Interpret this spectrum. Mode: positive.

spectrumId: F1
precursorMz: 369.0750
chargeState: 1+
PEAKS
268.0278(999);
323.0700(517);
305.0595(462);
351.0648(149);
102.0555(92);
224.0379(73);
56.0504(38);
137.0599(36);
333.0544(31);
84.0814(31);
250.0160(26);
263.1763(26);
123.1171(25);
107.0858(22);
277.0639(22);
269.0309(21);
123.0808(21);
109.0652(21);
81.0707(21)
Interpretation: Losses from the precursor: H2O to 351.0648, CH2O2 to 323.0700, CH2O2 + H2O to 305.0595. Ranked ion formulas (unconfirmed): C15H17N2O7S+ 0.85. If right, neutral C15H16N2O7S, [M+H]+. If C15H17N2O7S+: assigned ions: 351.0648 C15H15N2O6S+, 323.0700 C14H15N2O5S+, 305.0595 C14H13N2O4S+, 268.0278 C11H10NO5S+, 224.0379 C10H10NO3S+, 102.0555 C4H8NO2+. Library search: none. Eluted at 10.9 min.

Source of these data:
Organism or sample type: Mus musculus
Acquired on: Q-Exactive
Study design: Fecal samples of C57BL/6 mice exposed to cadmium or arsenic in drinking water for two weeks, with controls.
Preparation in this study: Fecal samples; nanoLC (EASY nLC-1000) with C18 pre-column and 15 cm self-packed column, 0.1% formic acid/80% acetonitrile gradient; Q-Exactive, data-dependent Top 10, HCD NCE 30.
Material: feces
Time: 2 weeks exposure
Medium: drinking water
Strain: C57BL/6
Method: nanoLC Q-Exactive positive DDA
Data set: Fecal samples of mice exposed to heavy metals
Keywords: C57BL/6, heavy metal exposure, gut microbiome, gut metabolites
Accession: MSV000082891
